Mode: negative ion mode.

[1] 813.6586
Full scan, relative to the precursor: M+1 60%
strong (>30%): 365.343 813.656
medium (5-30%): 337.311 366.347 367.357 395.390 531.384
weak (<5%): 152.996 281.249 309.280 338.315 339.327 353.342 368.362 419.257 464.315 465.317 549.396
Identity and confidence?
Tentatively the lipid PE O-42:2 (C47H92NO7P, [M-H]-). What was isolated is the M+1 isotope of that ion. Estimated probability 0.54. Elutes at 14.2 min.

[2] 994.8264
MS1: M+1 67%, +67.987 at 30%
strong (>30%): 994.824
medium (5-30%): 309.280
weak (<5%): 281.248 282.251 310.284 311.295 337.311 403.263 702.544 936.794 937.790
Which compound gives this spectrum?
Ion formula probably C59H113NO8P-. Estimated probability 0.64. Elutes at 14.4 min.
Possible structures for C59H114NO8P [M-H]- (probability): 0.15 CCCCCCCCC=CCCCCCCCCCC(=O)OC(COC=CCCCCCCCCCCCCCCCC)COP(=O)(O)OCCNC(=O)CCCCCCCCCCCCCCC; 0.05 CCCCCCCCC=CCCCCCCCCCCOCC(COP(=O)(O)OCCNC(=O)CCCCCCCCCCCCC)OC(=O)CCCCCCCCCC=CCCCCCCCC; 0.04 CCCCCCCCC=CCCCCCCCCCC(=O)OC(COC=CCCCCCCCCCCCCCC)COP(=O)(O)OCCNC(=O)CCCCCCCCCCCCCCCCC; 0.76 something else

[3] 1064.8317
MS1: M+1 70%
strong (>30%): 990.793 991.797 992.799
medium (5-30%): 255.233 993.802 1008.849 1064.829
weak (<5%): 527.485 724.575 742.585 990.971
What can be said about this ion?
Tentatively the lipid PC 52:4 (C60H112NO8P, [M+CH3COO]-). Estimated probability 0.51. Elutes at 14.6 min.

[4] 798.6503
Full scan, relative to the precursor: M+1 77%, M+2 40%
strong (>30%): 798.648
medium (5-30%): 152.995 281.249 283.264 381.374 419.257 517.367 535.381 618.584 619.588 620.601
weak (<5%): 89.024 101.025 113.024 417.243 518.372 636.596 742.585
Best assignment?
Probably HexCer 40:1;O3, C46H89NO9, as [M-H]-. Estimated probability 0.81. Elutes at 14.6 min.

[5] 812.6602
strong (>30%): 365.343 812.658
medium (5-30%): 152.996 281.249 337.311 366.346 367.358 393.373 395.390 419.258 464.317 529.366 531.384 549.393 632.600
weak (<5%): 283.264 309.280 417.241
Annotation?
Main product ions: 531.384 C29H56O6P-, 395.390 C26H51O2-, 367.358 C24H47O2-, 365.343 C24H45O2-, 337.311 C22H41O2-, 152.996 C3H6O5P-. Tentatively the lipid PE O-42:2 (C47H92NO7P, [M-H]-). Estimated probability 0.58. Elutes at 14.2 min.

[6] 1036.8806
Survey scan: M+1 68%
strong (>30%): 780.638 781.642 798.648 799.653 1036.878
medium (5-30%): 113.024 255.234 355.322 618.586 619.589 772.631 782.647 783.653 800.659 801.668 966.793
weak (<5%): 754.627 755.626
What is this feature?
Likely formula C62H119NO10 ([M-H]-, ion C62H118NO10-). Estimated probability 0.88. Elutes at 14.6 min.
Possible structures for C62H119NO10 [M-H]- (probability): 0.21 CCCCCCCCCCCCCC=CC(O)C(COC1OC(CO)C(O)C(O)C1OC(=O)CCCCCCCCCCCCCCC)NC(=O)C(O)CCCCCCCCCCCCCCCCCCCC; 0.05 CCCCCCCCCCCC=CC(O)C(COC1OC(CO)C(O)C(O)C1OC(=O)CCCCCCCCCCCCCCC)NC(=O)C(O)CCCCCCCCCCCCCCCCCCCCCC; 0.74 something else

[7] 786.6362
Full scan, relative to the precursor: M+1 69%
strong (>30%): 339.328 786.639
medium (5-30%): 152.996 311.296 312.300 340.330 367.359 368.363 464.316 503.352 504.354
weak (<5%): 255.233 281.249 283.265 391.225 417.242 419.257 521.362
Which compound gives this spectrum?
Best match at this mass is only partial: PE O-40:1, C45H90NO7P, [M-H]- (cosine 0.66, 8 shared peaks). Formula: undetermined. Elutes at 14.1 min.

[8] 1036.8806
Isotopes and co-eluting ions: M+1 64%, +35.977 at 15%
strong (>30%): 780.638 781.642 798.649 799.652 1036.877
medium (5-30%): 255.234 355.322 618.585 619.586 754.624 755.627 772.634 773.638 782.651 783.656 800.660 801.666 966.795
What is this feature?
Assigned ions: 800.660 C46H90NO9-, 798.649 C46H88NO9-, 782.651 C46H88NO8-, 780.638 C46H86NO8-, 772.634 C44H86NO9-, 754.624 C44H84NO8-. Likely formula C62H119NO10 ([M-H]-, ion C62H118NO10-). Estimated probability 0.87. Elutes at 14.6 min.
Possible structures for C62H119NO10 [M-H]- (probability): 0.21 CCCCCCCCCCCCCC=CC(O)C(COC1OC(CO)C(O)C(O)C1OC(=O)CCCCCCCCCCCCCCC)NC(=O)C(O)CCCCCCCCCCCCCCCCCCCC; 0.05 CCCCCCCCCCCC=CC(O)C(COC1OC(CO)C(O)C(O)C1OC(=O)CCCCCCCCCCCCCCC)NC(=O)C(O)CCCCCCCCCCCCCCCCCCCCCC; 0.74 something else

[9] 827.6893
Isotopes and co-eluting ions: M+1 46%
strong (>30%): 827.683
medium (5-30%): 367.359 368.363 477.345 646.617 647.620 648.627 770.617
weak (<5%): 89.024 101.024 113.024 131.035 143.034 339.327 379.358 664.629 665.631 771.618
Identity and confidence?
Probably HexCer 42:1;O3, C48H93NO9, as [M-H]-. What was isolated is the M+1 isotope of that ion. Estimated probability 0.89. Elutes at 14.3 min.

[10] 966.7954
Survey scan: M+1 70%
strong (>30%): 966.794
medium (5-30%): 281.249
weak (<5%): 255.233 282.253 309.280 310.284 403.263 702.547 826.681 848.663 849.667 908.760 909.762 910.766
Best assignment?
Ion formula probably C57H109NO8P-. The call may need more than this one scan. Estimated probability 0.77. Elutes at 14.1 min.
Possible structures for C57H110NO8P [M-H]- (probability): 0.20 CCCCCCC=CCCCCCCCCCC(=O)OC(COC=CCCCCCCCCCCCCCCCC)COP(=O)(O)OCCNC(=O)CCCCCCCCCCCCCCC; 0.80 something else

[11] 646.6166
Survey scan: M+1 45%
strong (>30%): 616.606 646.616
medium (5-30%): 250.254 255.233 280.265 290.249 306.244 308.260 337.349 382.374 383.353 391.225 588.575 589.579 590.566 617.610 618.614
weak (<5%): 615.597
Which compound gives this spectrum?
Ion formula probably C42H80NO3-. Estimated probability 0.58. Elutes at 14.6 min.
Possible structures for C42H81NO3 [M-H]- (probability): 0.19 CCCCCCCCCC=CCCC=CCC(CO)NC(=O)C(O)CCCCCCCCCCCCCCCCCCCCCC (in silico); 0.81 something else

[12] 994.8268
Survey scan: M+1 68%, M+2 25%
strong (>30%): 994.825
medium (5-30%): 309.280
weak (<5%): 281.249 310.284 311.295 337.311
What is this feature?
Fragment formulas: 337.311 C22H41O2-, 311.295 C20H39O2-, 309.280 C20H37O2-, 281.249 C18H33O2-. Ion formula probably C59H113NO8P-. Estimated probability 0.64. Elutes at 14.3 min.
Possible structures for C59H114NO8P [M-H]- (probability): 0.15 CCCCCCCCC=CCCCCCCCCCC(=O)OC(COC=CCCCCCCCCCCCCCCCC)COP(=O)(O)OCCNC(=O)CCCCCCCCCCCCCCC; 0.05 CCCCCCCCC=CCCCCCCCCCCOCC(COP(=O)(O)OCCNC(=O)CCCCCCCCCCCCC)OC(=O)CCCCCCCCCC=CCCCCCCCC; 0.04 CCCCCCCCC=CCCCCCCCCCC(=O)OC(COC=CCCCCCCCCCCCCCC)COP(=O)(O)OCCNC(=O)CCCCCCCCCCCCCCCCC; 0.76 something else

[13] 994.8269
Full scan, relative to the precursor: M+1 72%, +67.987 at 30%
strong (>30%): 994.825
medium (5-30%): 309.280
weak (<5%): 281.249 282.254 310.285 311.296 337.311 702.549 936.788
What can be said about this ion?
Ion formula probably C59H113NO8P-. Estimated probability 0.64. Elutes at 14.3 min.
Possible structures for C59H114NO8P [M-H]- (probability): 0.15 CCCCCCCCC=CCCCCCCCCCC(=O)OC(COC=CCCCCCCCCCCCCCCCC)COP(=O)(O)OCCNC(=O)CCCCCCCCCCCCCCC; 0.05 CCCCCCCCC=CCCCCCCCCCCOCC(COP(=O)(O)OCCNC(=O)CCCCCCCCCCCCC)OC(=O)CCCCCCCCCC=CCCCCCCCC; 0.04 CCCCCCCCC=CCCCCCCCCCC(=O)OC(COC=CCCCCCCCCCCCCCC)COP(=O)(O)OCCNC(=O)CCCCCCCCCCCCCCCCC; 0.76 something else

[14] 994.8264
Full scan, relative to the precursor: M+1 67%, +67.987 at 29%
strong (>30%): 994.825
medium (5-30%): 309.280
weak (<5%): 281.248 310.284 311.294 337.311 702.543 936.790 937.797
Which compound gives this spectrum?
Ion formula probably C59H113NO8P-. Estimated probability 0.64. Elutes at 14.4 min.
Possible structures for C59H114NO8P [M-H]- (probability): 0.15 CCCCCCCCC=CCCCCCCCCCC(=O)OC(COC=CCCCCCCCCCCCCCCCC)COP(=O)(O)OCCNC(=O)CCCCCCCCCCCCCCC; 0.05 CCCCCCCCC=CCCCCCCCCCCOCC(COP(=O)(O)OCCNC(=O)CCCCCCCCCCCCC)OC(=O)CCCCCCCCCC=CCCCCCCCC; 0.04 CCCCCCCCC=CCCCCCCCCCC(=O)OC(COC=CCCCCCCCCCCCCCC)COP(=O)(O)OCCNC(=O)CCCCCCCCCCCCCCCCC; 0.76 something else

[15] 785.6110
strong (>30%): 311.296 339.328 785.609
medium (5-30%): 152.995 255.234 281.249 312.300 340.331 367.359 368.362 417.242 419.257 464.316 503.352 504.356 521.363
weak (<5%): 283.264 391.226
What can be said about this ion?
Fragment formulas: 339.328 C22H43O2-, 311.296 C20H39O2-. Likely formula C45H87O8P ([M-H]-, ion C45H86O8P-). Class: Glycerophospholipids. Estimated probability 0.98. Elutes at 14.1 min.
